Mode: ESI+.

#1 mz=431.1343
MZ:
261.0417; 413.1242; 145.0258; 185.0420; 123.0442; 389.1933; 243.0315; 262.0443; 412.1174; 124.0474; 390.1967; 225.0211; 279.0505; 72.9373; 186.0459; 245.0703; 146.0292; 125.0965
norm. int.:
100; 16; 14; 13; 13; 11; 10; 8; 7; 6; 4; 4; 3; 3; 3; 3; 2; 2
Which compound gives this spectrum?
Ion formula probably C22H23O9+. This ion alone may not settle the call. Elutes at 196 s.

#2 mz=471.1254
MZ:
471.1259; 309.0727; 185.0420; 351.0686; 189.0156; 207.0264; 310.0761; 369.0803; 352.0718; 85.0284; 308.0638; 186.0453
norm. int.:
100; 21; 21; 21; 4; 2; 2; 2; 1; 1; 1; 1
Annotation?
[M+Na]+ of C22H24O10; a weak lead is Sakuranin, COc1cc2c(c(OC3OC(CO)C(O)C(O)C3O)c1)C(=O)CC(c1ccc(O)cc1)O2 or something close to it. Elutes at 198 s.
Annotated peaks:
- 471.1259 = precursor
- 351.0686 = C14H16NaO9+ (loss of C8H8O)
- 309.0727 = C16H14NaO5+ (loss of C6H10O5)
- 207.0264 = C8H8NaO5+
- 189.0156 = C8H6NaO4+
- 185.0420 = C6H10NaO5+
- 85.0284 = C4H5O2+
Possible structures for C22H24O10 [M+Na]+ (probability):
- Sakuranin, COc1cc2c(c(OC3OC(CO)C(O)C(O)C3O)c1)C(=O)CC(c1ccc(O)cc1)O2, p=0.55
- COc1cc(OC2OC(CO)C(O)C(O)C2O)cc(O)c1C(=O)C=Cc1ccc(O)cc1, p=0.04
- Puddumin A, COc1cc(OC2OC(CO)C(O)C(O)C2O)cc2c1C(=O)CC(c1ccc(O)cc1)O2, p=0.04
- COc1cc(O)c(C(=O)C=Cc2ccc(O)cc2)c(OC2OC(CO)C(O)C(O)C2O)c1, p=0.04
- other, p=0.33

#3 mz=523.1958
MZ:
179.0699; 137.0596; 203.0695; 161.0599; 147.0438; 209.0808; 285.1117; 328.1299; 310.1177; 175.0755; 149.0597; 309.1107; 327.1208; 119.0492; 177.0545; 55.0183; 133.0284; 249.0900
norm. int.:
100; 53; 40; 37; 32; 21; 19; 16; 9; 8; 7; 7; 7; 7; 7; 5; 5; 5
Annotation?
Composition C29H31O9+; not identified further. A better scan would help confirm this. Elutes at 200 s.
Annotated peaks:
- 328.1299 = C19H20O5+•
- 285.1117 = C17H17O4+
- 249.0900 = C17H13O2+
- 209.0808 = C11H13O4+
- 203.0695 = C12H11O3+
- 179.0699 = C10H11O3+
- 177.0545 = C10H9O3+
- 175.0755 = C11H11O2+
- 161.0599 = C10H9O2+
- 149.0597 = C9H9O2+
- 147.0438 = C9H7O2+
- 137.0596 = C8H9O2+
- 133.0284 = C8H5O2+
- 119.0492 = C8H7O+
- 55.0183 = C3H3O+

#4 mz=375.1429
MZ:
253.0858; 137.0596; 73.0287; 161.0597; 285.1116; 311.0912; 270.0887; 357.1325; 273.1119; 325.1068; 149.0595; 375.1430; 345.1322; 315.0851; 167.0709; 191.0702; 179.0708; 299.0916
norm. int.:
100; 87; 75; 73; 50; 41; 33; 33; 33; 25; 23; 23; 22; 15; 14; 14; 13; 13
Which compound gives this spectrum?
[M+H]+ of C20H22O7; a weak lead is COc1cc(C2Oc3c(OC)cc(C(=O)CCO)cc3C2CO)ccc1O or something close to it. Elutes at 200 s.
Annotated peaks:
- 375.1430 = precursor
- 357.1325 = C20H21O6+ (loss of H2O)
- 345.1322 = C19H21O6+ (loss of CH2O)
- 325.1068 = C19H17O5+ (loss of CH6O2)
- 315.0851 = C17H15O6+ (loss of C3H8O)
- 311.0912 = C18H15O5+ (loss of C2H8O2)
- 299.0916 = C17H15O5+ (loss of C3H8O2)
- 285.1116 = C17H17O4+ (loss of C3H6O3)
- 273.1119 = C16H17O4+ (loss of C4H6O3)
- 270.0887 = C16H14O4+•
- 253.0858 = C16H13O3+ (loss of C4H10O4)
- 191.0702 = C11H11O3+ (loss of C9H12O4)
- 179.0708 = C10H11O3+ (loss of C10H12O4)
- 167.0709 = C9H11O3+
- 161.0597 = C10H9O2+
- 149.0595 = C9H9O2+
- 137.0596 = C8H9O2+
- 73.0287 = C3H5O2+
Possible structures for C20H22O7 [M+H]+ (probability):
- COc1cc(C2Oc3c(OC)cc(C(=O)CCO)cc3C2CO)ccc1O, p=0.36
- other, p=0.64

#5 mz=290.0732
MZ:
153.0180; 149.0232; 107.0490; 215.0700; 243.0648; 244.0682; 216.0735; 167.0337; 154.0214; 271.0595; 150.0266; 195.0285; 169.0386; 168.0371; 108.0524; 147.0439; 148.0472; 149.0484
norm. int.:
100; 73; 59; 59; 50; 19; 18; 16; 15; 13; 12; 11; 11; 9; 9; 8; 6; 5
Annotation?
Ion formula probably C15H13O6+. The selected precursor is its M+1 isotope peak. Elutes at 201 s.

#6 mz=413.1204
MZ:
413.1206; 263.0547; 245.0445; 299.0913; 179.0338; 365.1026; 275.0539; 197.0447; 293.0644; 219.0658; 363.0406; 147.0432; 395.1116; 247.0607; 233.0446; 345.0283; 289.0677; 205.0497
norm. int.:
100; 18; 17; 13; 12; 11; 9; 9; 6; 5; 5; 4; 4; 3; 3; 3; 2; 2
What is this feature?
Losses from the precursor: H2O to 395.1116. No confident formula. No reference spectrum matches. Elutes at 202 s.

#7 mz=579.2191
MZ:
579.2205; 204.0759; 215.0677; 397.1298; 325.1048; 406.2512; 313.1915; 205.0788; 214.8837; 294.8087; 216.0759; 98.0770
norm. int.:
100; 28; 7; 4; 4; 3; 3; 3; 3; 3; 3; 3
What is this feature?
Ion formula probably C30H36NaO10+. Elutes at 204 s.
Annotated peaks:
- 579.2205 = precursor
- 406.2512 = C27H34O3+•
- 325.1048 = C17H18NaO5+
- 216.0759 = C11H13NaO3+•
- 215.0677 = C11H12NaO3+
- 204.0759 = C10H13NaO3+•
Possible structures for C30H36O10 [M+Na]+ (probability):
- COC1=CC2(C=CC1=O)C(CO)C(c1ccc(O)c(OC)c1)OC2C(CO)Oc1ccc(CCCO)cc1OC, p=0.17
- other, p=0.83

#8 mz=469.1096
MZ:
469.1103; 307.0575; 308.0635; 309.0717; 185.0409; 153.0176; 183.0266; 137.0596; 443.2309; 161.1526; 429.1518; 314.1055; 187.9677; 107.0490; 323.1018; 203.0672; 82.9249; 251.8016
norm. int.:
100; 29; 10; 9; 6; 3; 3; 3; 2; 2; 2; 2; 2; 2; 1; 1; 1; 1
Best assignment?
Likely formula C22H22O10 ([M+Na]+, ion C22H22NaO10+). Elutes at 207 s.
Annotated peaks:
- 469.1103 = precursor
- 307.0575 = C16H12NaO5+ (loss of C6H10O5)
- 203.0672 = C10H12NaO3+
- 185.0409 = C6H10NaO5+
- 183.0266 = C6H8NaO5+
- 153.0176 = C7H5O4+
- 137.0596 = C8H9O2+
- 107.0490 = C7H7O+

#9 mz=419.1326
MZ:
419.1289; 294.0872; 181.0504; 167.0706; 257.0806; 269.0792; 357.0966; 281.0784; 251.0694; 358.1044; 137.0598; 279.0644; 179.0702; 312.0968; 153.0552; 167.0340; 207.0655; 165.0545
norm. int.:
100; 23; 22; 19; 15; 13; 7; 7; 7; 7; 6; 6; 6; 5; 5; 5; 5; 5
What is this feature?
Losses from the precursor: C6H10O5 to 257.0806. Small ions: 167.0706 C9H11O3+, 137.0598 C8H9O2+. No confident formula. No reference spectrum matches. Elutes at 209 s.

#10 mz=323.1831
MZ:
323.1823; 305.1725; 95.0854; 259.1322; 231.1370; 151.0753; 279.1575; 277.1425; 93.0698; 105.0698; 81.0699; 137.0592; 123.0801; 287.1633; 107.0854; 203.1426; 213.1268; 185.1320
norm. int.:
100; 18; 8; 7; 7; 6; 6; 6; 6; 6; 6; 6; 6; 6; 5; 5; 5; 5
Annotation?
Losses from the precursor: H2O to 305.1725, 2 H2O to 287.1633, C2H6O to 277.1425. Small ions: 123.0801 C8H11O+, 107.0854 C8H11+, 105.0698 C8H9+, 95.0854 C7H11+, 93.0698 C7H9+, 81.0699 C6H9+. No confident formula. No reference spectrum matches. Elutes at 210 s.

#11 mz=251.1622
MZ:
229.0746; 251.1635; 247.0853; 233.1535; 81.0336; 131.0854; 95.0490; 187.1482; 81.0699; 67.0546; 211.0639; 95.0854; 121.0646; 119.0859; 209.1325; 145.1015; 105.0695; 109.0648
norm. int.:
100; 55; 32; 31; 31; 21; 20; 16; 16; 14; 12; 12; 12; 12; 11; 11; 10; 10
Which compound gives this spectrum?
Small ions: 131.0854 C10H11+, 121.0646 C8H9O+, 109.0648 C7H9O+, 105.0695 C8H9+, 95.0854 C7H11+, 95.0490 C6H7O+, 81.0699 C6H9+, 67.0546 C5H7+. No confident formula. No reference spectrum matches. Elutes at 210 s.

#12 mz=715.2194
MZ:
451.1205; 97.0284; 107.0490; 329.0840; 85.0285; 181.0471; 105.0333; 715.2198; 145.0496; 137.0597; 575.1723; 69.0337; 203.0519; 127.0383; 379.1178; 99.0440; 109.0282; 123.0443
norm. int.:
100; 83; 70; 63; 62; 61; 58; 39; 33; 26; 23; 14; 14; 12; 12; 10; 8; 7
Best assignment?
Small ions: 145.0496 C6H9O4+, 137.0597 C8H9O2+, 123.0443 C7H7O2+, 109.0282 C6H5O2+, 107.0490 C7H7O+, 99.0440 C5H7O2+, 97.0284 C5H5O2+, 85.0285 C4H5O2+, 69.0337 C4H5O+. Ranked ion formulas (unconfirmed): C33H40NaO16+, score 0.50. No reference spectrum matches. Elutes at 211 s.

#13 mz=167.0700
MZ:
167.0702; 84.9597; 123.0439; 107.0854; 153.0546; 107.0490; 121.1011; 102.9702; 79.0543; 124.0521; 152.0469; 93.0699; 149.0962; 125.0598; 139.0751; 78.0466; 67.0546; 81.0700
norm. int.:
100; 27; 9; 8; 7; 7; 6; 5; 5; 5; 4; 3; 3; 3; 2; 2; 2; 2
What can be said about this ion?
Composition C9H11O3+; not identified further. Elutes at 213 s.
Annotated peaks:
- 167.0702 = precursor
- 153.0546 = C8H9O3+ (loss of CH2)
- 152.0469 = C8H8O3+•
- 139.0751 = C8H11O2+ (loss of CO)
- 125.0598 = C7H9O2+ (loss of C2H2O)
- 124.0521 = C7H8O2+•
- 123.0439 = C7H7O2+ (loss of C2H4O)
- 107.0490 = C7H7O+ (loss of C2H4O2)
- 93.0699 = C7H9+ (loss of C2H2O3)
- 81.0700 = C6H9+ (loss of C3H2O3)
- 79.0543 = C6H7+ (loss of C3H4O3)
- 67.0546 = C5H7+ (loss of C4H4O3)
Possible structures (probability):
- COc1cc(CO)cc(OC)c1O as [M+H-H2O]+, p=0.06
- 2,4-Dimethoxybenzaldehyde, COc1ccc(C=O)c(OC)c1 as [M+H]+, p=0.04
- other, p=0.90

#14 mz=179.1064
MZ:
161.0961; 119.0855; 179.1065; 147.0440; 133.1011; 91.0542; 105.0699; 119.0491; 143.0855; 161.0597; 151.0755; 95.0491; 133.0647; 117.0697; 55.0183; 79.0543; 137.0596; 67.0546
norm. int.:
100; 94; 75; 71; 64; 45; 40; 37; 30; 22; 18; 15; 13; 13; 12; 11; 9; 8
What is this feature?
Likely formula C11H14O2 ([M+H]+, ion C11H15O2+). Elutes at 215 s.
Annotated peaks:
- 179.1065 = precursor
- 161.0961 = C11H13O+ (loss of H2O)
- 151.0755 = C9H11O2+ (loss of C2H4)
- 143.0855 = C11H11+ (loss of 2 H2O)
- 137.0596 = C8H9O2+ (loss of C3H6)
- 133.1011 = C10H13+ (loss of CH2O2)
- 133.0647 = C9H9O+ (loss of C2H6O)
- 119.0855 = C9H11+ (loss of C2H4O2)
- 119.0491 = C8H7O+ (loss of C3H8O)
- 117.0697 = C9H9+ (loss of C2H6O2)
- 105.0699 = C8H9+ (loss of C3H6O2)
- 95.0491 = C6H7O+ (loss of C5H8O)
- 91.0542 = C7H7+ (loss of C4H8O2)
- 79.0543 = C6H7+ (loss of C5H8O2)
- 67.0546 = C5H7+ (loss of C6H8O2)
- 55.0183 = C3H3O+ (loss of C8H12O)
Possible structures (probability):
- Loliolide, CC1(C)CC(O)CC2(C)OC(=O)C=C12 as [M+H-H2O]+, p=0.19
- 4a,7-dimethyl-6,8a-dihydro-5H-chromen-2-one, CC1=CC2OC(=O)C=CC2(C)CC1 as [M+H]+, p=0.04
- other, p=0.77

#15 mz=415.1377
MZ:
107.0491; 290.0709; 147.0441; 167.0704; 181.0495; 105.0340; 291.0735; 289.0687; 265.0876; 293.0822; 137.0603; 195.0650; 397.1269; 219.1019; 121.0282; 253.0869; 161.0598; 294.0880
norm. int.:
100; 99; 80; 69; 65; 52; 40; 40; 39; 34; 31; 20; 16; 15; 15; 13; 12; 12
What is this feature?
Ion formula probably C22H23O8+. A better scan would help confirm this. Elutes at 216 s.
Annotated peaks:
- 397.1269 = C22H21O7+ (loss of H2O)
- 219.1019 = C13H15O3+ (loss of C9H8O5)
- 195.0650 = C10H11O4+
- 181.0495 = C9H9O4+
- 167.0704 = C9H11O3+
- 161.0598 = C10H9O2+
- 147.0441 = C9H7O2+
- 137.0603 = C8H9O2+
- 121.0282 = C7H5O2+
- 107.0491 = C7H7O+
- 105.0340 = C7H5O+
Possible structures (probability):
- COc1cc(C=C(C=O)C(C=O)=Cc2cc(OC)c(O)c(OC)c2)cc(OC)c1O as [M+H]+, p=0.15
- C=C(C(=O)c1cc(OC)c(O)c(OC)c1)C(CO)C(=O)c1cc(OC)c(O)c(OC)c1 as [M+H-H2O]+, p=0.06
- COc1cc(C2OC(=O)C3C(c4cc(OC)c(O)c(OC)c4)OCC23)cc(OC)c1O as [M+H-H2O]+ (in silico), p=0.03
- other, p=0.76

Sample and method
Instrument: Q Exactive
Preparation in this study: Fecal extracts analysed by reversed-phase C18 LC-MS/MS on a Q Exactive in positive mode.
Run type: medium control
Title: ONR Primary - Rat - fecal
MassIVE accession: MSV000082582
